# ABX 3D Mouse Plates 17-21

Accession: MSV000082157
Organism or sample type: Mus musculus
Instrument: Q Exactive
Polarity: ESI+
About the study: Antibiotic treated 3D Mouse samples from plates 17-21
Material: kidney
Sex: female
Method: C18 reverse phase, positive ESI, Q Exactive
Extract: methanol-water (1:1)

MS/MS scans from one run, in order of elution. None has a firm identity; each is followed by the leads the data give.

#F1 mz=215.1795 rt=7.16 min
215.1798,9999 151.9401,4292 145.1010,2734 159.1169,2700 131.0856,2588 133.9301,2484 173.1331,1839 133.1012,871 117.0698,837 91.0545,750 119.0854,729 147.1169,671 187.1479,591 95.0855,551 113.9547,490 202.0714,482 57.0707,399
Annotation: Composition C16H23+; not identified further.
Annotated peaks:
  m/z 57.0707 C4H9+
  m/z 91.0545 C7H7+
  m/z 95.0855 C7H11+
  m/z 117.0698 C9H9+ (C7H14 lost)
  m/z 119.0854 C9H11+ (C7H12 lost)
  m/z 131.0856 C10H11+ (C6H12 lost)
  m/z 133.1012 C10H13+ (C6H10 lost)
  m/z 145.1010 C11H13+ (C5H10 lost)
  m/z 147.1169 C11H15+ (C5H8 lost)
  m/z 159.1169 C12H15+ (C4H8 lost)
  m/z 173.1331 C13H17+ (C3H6 lost)
  m/z 187.1479 C14H19+ (C2H4 lost)
  m/z 215.1798 precursor

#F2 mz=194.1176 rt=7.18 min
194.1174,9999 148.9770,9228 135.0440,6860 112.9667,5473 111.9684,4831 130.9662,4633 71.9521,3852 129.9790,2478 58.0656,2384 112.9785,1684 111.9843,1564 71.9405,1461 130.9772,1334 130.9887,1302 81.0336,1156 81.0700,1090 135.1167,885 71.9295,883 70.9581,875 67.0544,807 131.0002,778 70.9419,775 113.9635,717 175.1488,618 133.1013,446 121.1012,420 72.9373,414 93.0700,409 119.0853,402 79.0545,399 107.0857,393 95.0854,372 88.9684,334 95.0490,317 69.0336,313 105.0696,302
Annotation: Composition C11H16NO2+; not identified further. Much of the strong signal is not assigned to this ion.

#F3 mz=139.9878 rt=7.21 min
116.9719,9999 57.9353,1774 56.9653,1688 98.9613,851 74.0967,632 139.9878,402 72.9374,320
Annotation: Reads as inorganic or metal-containing ion.

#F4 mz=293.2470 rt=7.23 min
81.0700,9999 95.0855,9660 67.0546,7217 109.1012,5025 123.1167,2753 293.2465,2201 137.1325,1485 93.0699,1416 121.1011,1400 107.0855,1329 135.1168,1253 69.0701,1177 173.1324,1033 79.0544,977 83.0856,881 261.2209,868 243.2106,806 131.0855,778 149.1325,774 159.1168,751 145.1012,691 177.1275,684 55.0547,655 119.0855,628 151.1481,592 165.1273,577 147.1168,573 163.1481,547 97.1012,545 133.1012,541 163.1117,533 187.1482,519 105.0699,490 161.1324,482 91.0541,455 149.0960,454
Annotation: A weak lead: FA 18:3 methyl ester, C19H32O2, [M+H]+.
Annotated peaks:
  m/z 55.0547 C4H7+
  m/z 67.0546 C5H7+
  m/z 69.0701 C5H9+
  m/z 79.0544 C6H7+
  m/z 81.0700 C6H9+
  m/z 83.0856 C6H11+
  m/z 91.0541 C7H7+
  m/z 93.0699 C7H9+
  m/z 95.0855 C7H11+
  m/z 97.1012 C7H13+
  m/z 105.0699 C8H9+
  m/z 107.0855 C8H11+
  m/z 109.1012 C8H13+
  m/z 119.0855 C9H11+
  m/z 121.1011 C9H13+
  m/z 123.1167 C9H15+
  m/z 131.0855 C10H11+
  m/z 133.1012 C10H13+
  m/z 135.1168 C10H15+
  m/z 137.1325 C10H17+
  m/z 145.1012 C11H13+
  m/z 147.1168 C11H15+
  m/z 149.0960 C10H13O+
  m/z 149.1325 C11H17+
  m/z 151.1481 C11H19+
  m/z 159.1168 C12H15+
  m/z 161.1324 C12H17+
  m/z 163.1117 C11H15O+
  m/z 163.1481 C12H19+
  m/z 165.1273 C11H17O+
  m/z 177.1275 C12H17O+
  m/z 243.2106 C18H27+ (CH6O2 lost)
  m/z 261.2209 C18H29O+ (CH4O lost)
  m/z 293.2465 precursor

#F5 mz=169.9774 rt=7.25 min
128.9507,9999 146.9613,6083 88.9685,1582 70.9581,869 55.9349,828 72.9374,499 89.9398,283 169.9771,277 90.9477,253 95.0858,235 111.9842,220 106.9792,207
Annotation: Reads as inorganic or metal-containing ion.

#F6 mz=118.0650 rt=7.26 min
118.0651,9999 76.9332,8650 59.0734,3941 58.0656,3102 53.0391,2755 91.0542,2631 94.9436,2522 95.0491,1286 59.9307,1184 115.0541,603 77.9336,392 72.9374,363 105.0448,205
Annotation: Composition C8H8N+; not identified further.

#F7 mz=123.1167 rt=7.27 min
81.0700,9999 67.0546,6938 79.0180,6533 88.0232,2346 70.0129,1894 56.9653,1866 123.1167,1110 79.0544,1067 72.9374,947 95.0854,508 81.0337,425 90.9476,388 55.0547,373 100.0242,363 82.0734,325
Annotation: Tentative composition C9H15+.
Annotated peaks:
  m/z 67.0546 C5H7+ (C4H8 lost)
  m/z 79.0544 C6H7+ (C3H8 lost)
  m/z 81.0700 C6H9+ (C3H6 lost)
  m/z 95.0854 C7H11+ (C2H4 lost)
  m/z 123.1167 precursor

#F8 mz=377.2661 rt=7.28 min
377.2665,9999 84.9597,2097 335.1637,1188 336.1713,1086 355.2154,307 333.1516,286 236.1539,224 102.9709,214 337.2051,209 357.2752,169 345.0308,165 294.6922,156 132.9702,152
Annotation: Composition C21H38NaO4+; not identified further. Another ion of the same compound would help confirm this.

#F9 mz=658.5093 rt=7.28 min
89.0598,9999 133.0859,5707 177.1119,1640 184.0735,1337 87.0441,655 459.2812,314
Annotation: C33H72NO11+; most likely C33H68O11 as [M+NH4]+. No structure assigned. Likely class: Organooxygen compounds.
Annotated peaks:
  m/z 87.0441 C4H7O2+
  m/z 89.0598 C4H9O2+
  m/z 133.0859 C6H13O3+
  m/z 177.1119 C8H17O4+
  m/z 184.0735 C9H12O4+•
Structure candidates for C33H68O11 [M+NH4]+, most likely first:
  C13-Alcohol-10-ethoxylate, CCCCCCCCCCCCCOCCOCCOCCOCCOCCOCCOCCOCCOCCOCCO (23%)
  CCCCCCCCCCCC(C)OCCOCCOCCOCCOCCOCCOCCOCCOCCOCCO (20%)
  CC(C)CCCCCCCCCCOCCOCCOCCOCCOCCOCCOCCOCCOCCOCCO (5%)
  other (52%)

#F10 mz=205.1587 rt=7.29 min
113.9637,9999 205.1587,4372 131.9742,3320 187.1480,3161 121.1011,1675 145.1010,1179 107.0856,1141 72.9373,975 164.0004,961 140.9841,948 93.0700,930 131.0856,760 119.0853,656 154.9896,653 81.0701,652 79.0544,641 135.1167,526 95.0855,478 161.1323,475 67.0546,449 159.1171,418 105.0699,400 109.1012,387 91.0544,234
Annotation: Composition C14H21O+; not identified further. Much of the strong signal is not assigned to this ion.

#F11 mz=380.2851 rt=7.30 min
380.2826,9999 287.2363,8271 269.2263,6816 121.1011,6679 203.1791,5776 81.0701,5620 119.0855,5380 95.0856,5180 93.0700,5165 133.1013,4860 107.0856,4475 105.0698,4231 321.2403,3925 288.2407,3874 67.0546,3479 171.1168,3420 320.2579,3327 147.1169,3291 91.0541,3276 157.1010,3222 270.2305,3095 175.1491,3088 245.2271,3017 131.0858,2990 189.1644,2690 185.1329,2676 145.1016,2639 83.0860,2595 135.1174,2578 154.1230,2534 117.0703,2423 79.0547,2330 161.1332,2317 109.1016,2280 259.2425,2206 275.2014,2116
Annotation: Fragments with one fitting formula: 171.1168 C13H15+, 157.1010 C12H13+, 154.1230 C9H16NO+, 147.1169 C11H15+, 145.1016 C11H13+, 135.1174 C10H15+, 133.1013 C10H13+, 131.0858 C10H11+, 121.1011 C9H13+, 119.0855 C9H11+, 117.0703 C9H9+, 109.1016 C8H13+, 107.0856 C8H11+, 105.0698 C8H9+, 95.0856 C7H11+, 93.0700 C7H9+, 91.0541 C7H7+, 83.0860 C6H11+, 81.0701 C6H9+, 79.0547 C6H7+, 67.0546 C5H7+. No formula scored well. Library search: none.

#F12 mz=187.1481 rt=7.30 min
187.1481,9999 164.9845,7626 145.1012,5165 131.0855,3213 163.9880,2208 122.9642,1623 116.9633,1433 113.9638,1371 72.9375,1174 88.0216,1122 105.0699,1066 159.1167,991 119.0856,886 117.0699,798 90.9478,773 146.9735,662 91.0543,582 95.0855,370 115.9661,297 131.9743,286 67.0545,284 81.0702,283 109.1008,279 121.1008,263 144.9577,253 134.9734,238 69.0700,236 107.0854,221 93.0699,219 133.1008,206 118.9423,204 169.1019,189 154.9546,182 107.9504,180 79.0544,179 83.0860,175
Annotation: Composition C14H19+; not identified further. Another ion of the same compound would help confirm this.

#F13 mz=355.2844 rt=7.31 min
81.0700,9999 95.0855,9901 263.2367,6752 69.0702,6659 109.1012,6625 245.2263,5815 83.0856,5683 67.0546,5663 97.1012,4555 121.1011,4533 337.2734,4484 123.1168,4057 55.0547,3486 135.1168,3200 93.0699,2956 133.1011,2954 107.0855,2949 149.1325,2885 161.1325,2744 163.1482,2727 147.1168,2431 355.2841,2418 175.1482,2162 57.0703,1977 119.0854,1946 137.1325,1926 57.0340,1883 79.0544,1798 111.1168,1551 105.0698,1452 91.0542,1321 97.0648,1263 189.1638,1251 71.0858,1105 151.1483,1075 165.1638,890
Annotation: C21H39O4+; most likely C21H38O4 as [M+H]+. No structure assigned.
Annotated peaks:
  m/z 55.0547 C4H7+
  m/z 57.0340 C3H5O+
  m/z 57.0703 C4H9+
  m/z 67.0546 C5H7+
  m/z 69.0702 C5H9+
  m/z 71.0858 C5H11+
  m/z 79.0544 C6H7+
  m/z 81.0700 C6H9+
  m/z 83.0856 C6H11+
  m/z 91.0542 C7H7+
  m/z 93.0699 C7H9+
  m/z 95.0855 C7H11+
  m/z 97.0648 C6H9O+
  m/z 97.1012 C7H13+
  m/z 105.0698 C8H9+
  m/z 107.0855 C8H11+
  m/z 109.1012 C8H13+
  m/z 111.1168 C8H15+
  m/z 119.0854 C9H11+
  m/z 121.1011 C9H13+
  m/z 123.1168 C9H15+
  m/z 133.1011 C10H13+
  m/z 135.1168 C10H15+
  m/z 137.1325 C10H17+
  m/z 147.1168 C11H15+
  m/z 149.1325 C11H17+
  m/z 151.1483 C11H19+
  m/z 161.1325 C12H17+
  m/z 163.1482 C12H19+
  m/z 165.1638 C12H21+
  m/z 175.1482 C13H19+
  m/z 189.1638 C14H21+
  m/z 245.2263 C18H29+
  m/z 263.2367 C18H31O+ (C3H8O3 lost)
  m/z 337.2734 C21H37O3+ (H2O lost)
  m/z 355.2841 precursor

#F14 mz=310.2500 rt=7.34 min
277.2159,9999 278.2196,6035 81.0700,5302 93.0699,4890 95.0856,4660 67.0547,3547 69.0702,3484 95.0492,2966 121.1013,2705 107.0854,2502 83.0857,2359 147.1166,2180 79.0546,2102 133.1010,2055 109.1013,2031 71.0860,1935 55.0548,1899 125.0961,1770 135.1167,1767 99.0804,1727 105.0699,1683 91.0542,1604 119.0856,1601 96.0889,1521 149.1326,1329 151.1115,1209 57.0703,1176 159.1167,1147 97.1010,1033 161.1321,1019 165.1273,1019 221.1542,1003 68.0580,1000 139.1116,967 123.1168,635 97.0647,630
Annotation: Fragments with one fitting formula: 165.1273 C11H17O+, 161.1321 C12H17+, 159.1167 C12H15+, 151.1115 C10H15O+, 149.1326 C11H17+, 147.1166 C11H15+, 139.1116 C9H15O+, 135.1167 C10H15+, 133.1010 C10H13+, 125.0961 C8H13O+, 123.1168 C9H15+, 121.1013 C9H13+, 119.0856 C9H11+, 109.1013 C8H13+, 107.0854 C8H11+, 105.0699 C8H9+, 99.0804 C6H11O+, 97.1010 C7H13+, 97.0647 C6H9O+, 95.0856 C7H11+, 95.0492 C6H7O+, 93.0699 C7H9+, 91.0542 C7H7+, 83.0857 C6H11+, 81.0700 C6H9+, 79.0546 C6H7+, 71.0860 C5H11+, 69.0702 C5H9+, 67.0547 C5H7+, 57.0703 C4H9+, 55.0548 C4H7+. No formula scored well. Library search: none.

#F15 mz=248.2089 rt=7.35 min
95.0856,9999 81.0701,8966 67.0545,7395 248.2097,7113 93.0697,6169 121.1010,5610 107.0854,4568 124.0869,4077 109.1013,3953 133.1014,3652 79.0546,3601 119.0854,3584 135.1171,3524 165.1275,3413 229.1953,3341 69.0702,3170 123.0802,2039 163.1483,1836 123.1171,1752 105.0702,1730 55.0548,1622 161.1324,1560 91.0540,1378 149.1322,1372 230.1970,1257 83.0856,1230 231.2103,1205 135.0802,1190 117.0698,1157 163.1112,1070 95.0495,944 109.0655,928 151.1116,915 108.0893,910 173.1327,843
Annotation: A weak lead: FA 17:3, C17H28O2, [M+H-H2O]+. What was isolated is the M+1 isotope of that ion.
